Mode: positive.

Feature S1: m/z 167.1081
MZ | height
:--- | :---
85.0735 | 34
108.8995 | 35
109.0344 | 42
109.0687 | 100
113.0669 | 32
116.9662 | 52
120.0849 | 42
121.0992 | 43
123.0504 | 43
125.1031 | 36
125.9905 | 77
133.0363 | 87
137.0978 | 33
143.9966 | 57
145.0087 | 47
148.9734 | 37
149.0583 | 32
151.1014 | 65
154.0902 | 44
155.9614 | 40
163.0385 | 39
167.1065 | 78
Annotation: Tentative composition C10H15O2+. Some main peaks are unassigned, so the spectrum may be mixed. Elutes at 1.3 min.

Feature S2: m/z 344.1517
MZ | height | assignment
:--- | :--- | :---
105.0355 | 15 | C7H5O+
153.0550 | 6 | C8H9O3+ (loss of C11H13NO2)
163.0763 | 42 | C10H11O2+ (loss of C9H11NO3)
181.0507 | 10 | C9H9O4+ (loss of C10H13NO)
183.0849 | 5 | 
185.0814 | 44 | C9H13O4+ (loss of C10H9NO)
211.0771 | 39 | C14H11O2+ (loss of C5H11NO3)
212.0783 | 8 | 
220.0929 | 7 | 
223.0824 | 5 | 
227.0870 | 5 | C18H11+ (loss of CH11NO5)
245.0952 | 14 | 
263.1069 | 11 | C18H15O2+ (loss of CH7NO3)
264.1162 | 5 | 
267.1033 | 8 | C17H15O3+ (loss of C2H7NO2)
270.1188 | 5 | 
285.1134 | 7 | C17H17O4+ (loss of C2H5NO)
286.1201 | 5 | 
291.1028 | 6 | C19H15O3+ (loss of 2 H2O + NH3)
325.0919 | 5 | 
327.2070 | 23 | 
344.1513 | 100 | C19H22NO5+ precursor
Annotation: Tentative composition C19H22NO5+. Confidence 0.57. Elutes at 2.0 min.

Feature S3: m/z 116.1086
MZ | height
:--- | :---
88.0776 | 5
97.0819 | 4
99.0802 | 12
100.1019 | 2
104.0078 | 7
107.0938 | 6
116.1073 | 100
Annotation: Tentative composition C6H14NO+. Elutes at 2.3 min.

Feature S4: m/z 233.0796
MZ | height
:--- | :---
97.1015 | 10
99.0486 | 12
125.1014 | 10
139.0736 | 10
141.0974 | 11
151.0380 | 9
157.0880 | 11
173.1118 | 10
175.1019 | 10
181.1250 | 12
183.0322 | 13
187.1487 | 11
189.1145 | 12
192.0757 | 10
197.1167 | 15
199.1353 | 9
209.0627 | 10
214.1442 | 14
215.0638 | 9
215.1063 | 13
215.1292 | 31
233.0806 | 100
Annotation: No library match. No confident formula. Fragments with one fitting formula: 97.1015 C7H13+. Elutes at 2.5 min.

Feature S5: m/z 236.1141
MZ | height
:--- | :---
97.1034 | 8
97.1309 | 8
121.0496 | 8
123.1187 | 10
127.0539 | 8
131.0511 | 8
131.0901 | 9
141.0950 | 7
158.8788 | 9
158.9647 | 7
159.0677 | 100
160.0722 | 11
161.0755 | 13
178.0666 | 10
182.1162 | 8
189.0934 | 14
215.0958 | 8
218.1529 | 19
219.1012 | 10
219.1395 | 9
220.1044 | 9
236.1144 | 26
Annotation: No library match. Ranked ion formulas (unconfirmed): C13H18NOS+ 0.08. Fragments with one fitting formula: 123.1187 C9H15+, 97.1034 C7H13+. Elutes at 2.8 min.

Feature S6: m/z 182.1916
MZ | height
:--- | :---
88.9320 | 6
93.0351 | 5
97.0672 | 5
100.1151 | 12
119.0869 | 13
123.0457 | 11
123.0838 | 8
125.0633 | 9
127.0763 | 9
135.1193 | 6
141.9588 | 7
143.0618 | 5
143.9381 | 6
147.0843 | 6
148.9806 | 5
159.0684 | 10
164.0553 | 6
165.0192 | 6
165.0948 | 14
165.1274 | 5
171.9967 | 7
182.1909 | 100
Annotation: Tentative composition C12H24N+. This spectrum alone may not be enough to confirm it. Elutes at 2.8 min.

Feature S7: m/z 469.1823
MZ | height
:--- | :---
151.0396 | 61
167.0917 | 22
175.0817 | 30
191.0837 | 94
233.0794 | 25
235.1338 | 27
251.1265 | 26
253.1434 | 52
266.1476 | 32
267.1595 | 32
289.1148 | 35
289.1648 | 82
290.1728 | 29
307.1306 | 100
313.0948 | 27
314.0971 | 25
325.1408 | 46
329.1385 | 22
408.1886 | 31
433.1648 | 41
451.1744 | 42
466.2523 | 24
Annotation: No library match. Ranked ion formulas (unconfirmed): C21H29N2O10+ 0.20. Neutral losses: H2O to 451.1744, 2 H2O to 433.1648, C6H10O5 to 307.1306, C6H12O6 to 289.1148. Elutes at 2.8 min.

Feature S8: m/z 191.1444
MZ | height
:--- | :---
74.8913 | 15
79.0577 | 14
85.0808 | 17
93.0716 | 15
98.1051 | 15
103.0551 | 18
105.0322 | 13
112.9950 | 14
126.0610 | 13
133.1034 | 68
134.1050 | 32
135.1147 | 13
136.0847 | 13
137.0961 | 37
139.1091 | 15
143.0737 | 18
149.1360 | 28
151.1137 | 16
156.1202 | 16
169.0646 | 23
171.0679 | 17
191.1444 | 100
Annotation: Tentative composition C13H19O+. Some main peaks are unassigned, so the spectrum may be mixed. Elutes at 3.0 min.

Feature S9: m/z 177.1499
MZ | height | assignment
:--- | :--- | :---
77.0328 | 11 | 
93.0352 | 10 | 
94.0716 | 11 | 
95.1060 | 8 | 
101.0976 | 100 | C6H13O+ (loss of C3H8O2)
102.1069 | 9 | 
117.0694 | 12 | 
117.0901 | 12 | 
118.0934 | 4 | 
131.0853 | 10 | 
132.0087 | 9 | 
135.1033 | 4 | C6H15O3+ (loss of C3H6)
135.1264 | 10 | 
141.0928 | 12 | 
142.0911 | 8 | 
144.0719 | 11 | 
159.0225 | 9 | 
159.1060 | 14 | 
159.1389 | 28 | C9H19O2+ (loss of H2O)
159.1730 | 4 | 
160.0772 | 7 | 
177.1493 | 25 | C9H21O3+ precursor
Annotation: Tentative composition C9H21O3+. This spectrum alone may not be enough to confirm it. Confidence 0.54. Elutes at 3.2 min.

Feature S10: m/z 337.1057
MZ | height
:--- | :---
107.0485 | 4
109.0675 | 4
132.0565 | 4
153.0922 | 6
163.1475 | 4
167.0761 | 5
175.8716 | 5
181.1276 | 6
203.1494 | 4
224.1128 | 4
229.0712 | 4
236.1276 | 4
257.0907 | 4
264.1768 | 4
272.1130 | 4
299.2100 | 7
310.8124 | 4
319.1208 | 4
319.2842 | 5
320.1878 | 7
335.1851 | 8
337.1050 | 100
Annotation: Ion formula C18H18NaO5+; adduct and structure open. This ion alone may not settle the call. Elutes at 3.7 min.

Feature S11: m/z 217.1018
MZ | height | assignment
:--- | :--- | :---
91.0565 | 18 | C7H7+ (loss of C2H10N2O2S)
105.0342 | 14 | C7H5O+ (loss of C2H12N2OS)
105.0708 | 8 | C8H9+ (loss of CH8N2O2S)
110.1080 | 10 | 
123.0856 | 8 | 
134.1030 | 11 | 
155.0181 | 16 | 
155.0762 | 8 | 
156.0332 | 8 | 
160.9938 | 14 | 
165.1290 | 8 | 
175.0026 | 8 | 
183.1021 | 11 | 
189.0980 | 9 | 
199.1290 | 8 | 
200.0750 | 100 | C9H14NO2S+ (loss of NH3)
201.0788 | 13 | 
201.1229 | 9 | 
201.1494 | 10 | 
202.0757 | 8 | 
207.0497 | 9 | 
217.1043 | 10 | C9H17N2O2S+ precursor
Annotation: Ion C9H17N2O2S+, likely [M+NH4]+ of C9H13NO2S; structure open. A better scan would help confirm this. Confidence 0.91. Elutes at 3.7 min.
Chance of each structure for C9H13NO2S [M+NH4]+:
N1,N1,4-trimethylbenzene-1-sulfonamide, Cc1ccc(S(=O)(=O)N(C)C)cc1 (0.09)
Ethyl tosylamide, CCNS(=O)(=O)c1ccc(C)cc1 (0.04)
something else (0.87)

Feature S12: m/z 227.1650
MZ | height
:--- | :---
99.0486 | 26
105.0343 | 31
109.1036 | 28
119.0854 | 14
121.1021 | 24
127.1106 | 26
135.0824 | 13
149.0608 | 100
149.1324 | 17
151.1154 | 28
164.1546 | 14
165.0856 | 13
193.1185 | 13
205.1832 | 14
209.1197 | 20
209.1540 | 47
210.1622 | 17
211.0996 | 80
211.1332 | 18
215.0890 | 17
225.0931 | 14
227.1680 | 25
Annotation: Tentative composition C13H23O3+. Some main peaks are unassigned, so the spectrum may be mixed. Elutes at 3.8 min.

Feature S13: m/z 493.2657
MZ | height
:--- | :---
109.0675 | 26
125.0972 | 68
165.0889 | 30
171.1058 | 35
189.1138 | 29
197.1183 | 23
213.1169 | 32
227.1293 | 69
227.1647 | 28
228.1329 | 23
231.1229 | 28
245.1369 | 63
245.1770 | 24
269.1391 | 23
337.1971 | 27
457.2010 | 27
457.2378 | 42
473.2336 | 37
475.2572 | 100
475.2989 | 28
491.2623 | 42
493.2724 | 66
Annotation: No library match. No confident formula. Neutral losses: H2O to 475.2572. Fragments with one fitting formula: 109.0675 C7H9O+. Elutes at 4.0 min.

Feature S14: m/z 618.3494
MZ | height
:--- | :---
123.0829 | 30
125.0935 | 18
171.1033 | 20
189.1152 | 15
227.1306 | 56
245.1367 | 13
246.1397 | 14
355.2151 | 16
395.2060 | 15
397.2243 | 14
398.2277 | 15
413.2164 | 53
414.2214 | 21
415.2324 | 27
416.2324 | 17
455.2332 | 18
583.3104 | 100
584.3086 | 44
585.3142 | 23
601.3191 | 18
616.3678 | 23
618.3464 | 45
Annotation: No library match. No confident formula. Neutral losses: H2O + NH3 to 583.3104. Fragments with one fitting formula: 123.0829 C8H11O+. Elutes at 5.1 min.

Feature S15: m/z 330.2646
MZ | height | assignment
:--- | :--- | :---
91.0554 | 6 | C7H7+
93.0731 | 4 | 
95.0859 | 5 | C7H11+
105.0325 | 6 | 
107.0880 | 4 | 
119.0861 | 4 | 
135.1193 | 4 | C10H15+ (loss of C8H21NO4)
149.0610 | 100 | C9H9O2+ (loss of C9H27NO2)
150.0633 | 7 | 
155.1052 | 6 | 
179.1438 | 5 | C12H19O+ (loss of C6H17NO3)
189.0924 | 4 | 
195.1399 | 5 | 
241.1933 | 5 | 
265.2172 | 4 | C17H29O2+ (loss of CH7NO2)
268.2646 | 16 | C17H34NO+ (loss of CH2O3)
269.2594 | 4 | 
277.2150 | 9 | 
279.2322 | 6 | 
295.2268 | 13 | C18H31O3+ (loss of H2O + NH3)
296.2332 | 5 | 
311.2202 | 6 | 
Annotation: Tentative composition C18H36NO4+. Confidence 0.57. Elutes at 5.3 min.

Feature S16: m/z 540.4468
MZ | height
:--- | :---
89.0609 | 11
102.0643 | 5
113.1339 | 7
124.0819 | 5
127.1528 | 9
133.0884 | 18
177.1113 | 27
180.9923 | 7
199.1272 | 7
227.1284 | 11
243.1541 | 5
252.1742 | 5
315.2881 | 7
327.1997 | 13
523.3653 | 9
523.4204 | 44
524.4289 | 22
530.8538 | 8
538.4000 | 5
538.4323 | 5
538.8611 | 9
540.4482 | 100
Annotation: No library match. No confident formula. Neutral losses: NH3 to 523.4204. Fragments with one fitting formula: 113.1339 C8H17+, 89.0609 C4H9O2+. Elutes at 6.8 min.

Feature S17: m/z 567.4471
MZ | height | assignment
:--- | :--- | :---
89.0602 | 44 | C4H9O2+
117.0914 | 19 | C6H13O2+
123.0235 | 11 | 
127.1562 | 12 | 
133.0880 | 78 | C6H13O3+
175.1355 | 18 | C9H19O3+
177.1136 | 45 | C8H17O4+
221.1349 | 18 | C17H17+
233.1764 | 20 | C12H25O4+
241.2501 | 14 | 
251.1275 | 20 | C14H19O4+
283.2356 | 14 | 
284.1832 | 15 | 
285.2799 | 41 | C18H37O2+
314.2733 | 15 | 
329.3003 | 20 | 
371.2263 | 30 | 
426.3746 | 11 | 
465.3461 | 17 | C24H49O8+ (loss of C6H14O)
553.4288 | 16 | 
565.4413 | 11 | 
567.4458 | 100 | 
Annotation: Tentative composition C30H63O9+. Confidence 0.52. Elutes at 7.4 min.
Chance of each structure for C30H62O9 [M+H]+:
CCCCCCCCCCCCCCOCCOCCOCCOCCOCCOCCOCCOCCO (0.45)
something else (0.55)

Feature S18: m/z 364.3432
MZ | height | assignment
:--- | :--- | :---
89.0602 | 35 | 
107.0728 | 12 | C4H11O3+
111.1196 | 9 | 
113.1429 | 10 | 
133.0853 | 29 | 
134.0909 | 9 | 
151.0996 | 77 | 
151.1217 | 8 | 
170.1941 | 10 | 
173.1503 | 9 | 
200.1536 | 10 | 
234.9843 | 10 | 
251.1355 | 9 | 
257.9991 | 10 | 
258.2962 | 10 | 
271.2504 | 9 | 
291.1216 | 8 | 
306.3207 | 9 | 
325.2054 | 11 | 
347.3161 | 100 | C20H43O4+ (loss of NH3)
348.3155 | 34 | C19H42NO4+ (loss of CH4)
348.3847 | 9 | 
Annotation: Ion formula C20H46NO4+; adduct and structure open. A better scan would help confirm this. Confidence 0.96. Elutes at 7.4 min.

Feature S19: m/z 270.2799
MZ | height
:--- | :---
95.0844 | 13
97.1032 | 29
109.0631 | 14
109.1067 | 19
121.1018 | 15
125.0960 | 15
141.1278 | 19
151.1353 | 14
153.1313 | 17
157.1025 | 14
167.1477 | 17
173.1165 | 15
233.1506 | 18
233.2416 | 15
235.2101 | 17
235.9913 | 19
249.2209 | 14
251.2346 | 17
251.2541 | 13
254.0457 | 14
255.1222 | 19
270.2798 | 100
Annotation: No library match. No confident formula. Fragments with one fitting formula: 97.1032 C7H13+. Elutes at 7.5 min.

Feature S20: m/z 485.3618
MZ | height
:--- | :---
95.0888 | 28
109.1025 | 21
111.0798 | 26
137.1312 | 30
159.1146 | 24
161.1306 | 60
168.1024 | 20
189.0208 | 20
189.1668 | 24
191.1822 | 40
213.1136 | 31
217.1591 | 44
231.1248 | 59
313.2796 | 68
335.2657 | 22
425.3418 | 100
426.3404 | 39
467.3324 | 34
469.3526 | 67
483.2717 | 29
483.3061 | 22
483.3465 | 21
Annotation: Tentative composition C31H49O4+. A better scan would help confirm this. Some main peaks are unassigned, so the spectrum may be mixed. Elutes at 7.6 min.

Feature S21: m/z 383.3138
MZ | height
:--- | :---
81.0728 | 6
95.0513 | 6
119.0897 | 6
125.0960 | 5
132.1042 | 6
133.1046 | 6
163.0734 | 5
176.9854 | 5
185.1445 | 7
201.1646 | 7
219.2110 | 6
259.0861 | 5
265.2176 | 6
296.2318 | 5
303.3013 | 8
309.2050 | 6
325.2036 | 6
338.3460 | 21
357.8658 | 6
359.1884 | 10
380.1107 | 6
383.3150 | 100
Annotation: Tentative composition C21H44NaO4+. This ion alone may not settle the call. Elutes at 7.8 min.

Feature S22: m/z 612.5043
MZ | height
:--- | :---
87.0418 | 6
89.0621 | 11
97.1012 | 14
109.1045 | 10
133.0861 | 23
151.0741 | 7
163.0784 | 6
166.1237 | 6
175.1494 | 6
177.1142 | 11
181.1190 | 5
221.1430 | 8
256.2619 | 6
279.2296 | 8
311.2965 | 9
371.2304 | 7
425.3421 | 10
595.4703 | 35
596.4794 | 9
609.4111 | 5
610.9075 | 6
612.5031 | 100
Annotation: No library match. No confident formula. Fragments with one fitting formula: 97.1012 C7H13+, 89.0621 C4H9O2+. Elutes at 8.0 min.

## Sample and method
Organism: Homo sapiens
MS platform: maXis
Preparation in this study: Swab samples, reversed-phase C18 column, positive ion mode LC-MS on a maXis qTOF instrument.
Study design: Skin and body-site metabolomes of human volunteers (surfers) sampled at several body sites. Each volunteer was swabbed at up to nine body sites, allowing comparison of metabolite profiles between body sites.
Material: skin swab, foot
Method: C18 column, positive mode, maXis
Project: Surferbiome Morocco
Tags: surferbiome, americangut
Repository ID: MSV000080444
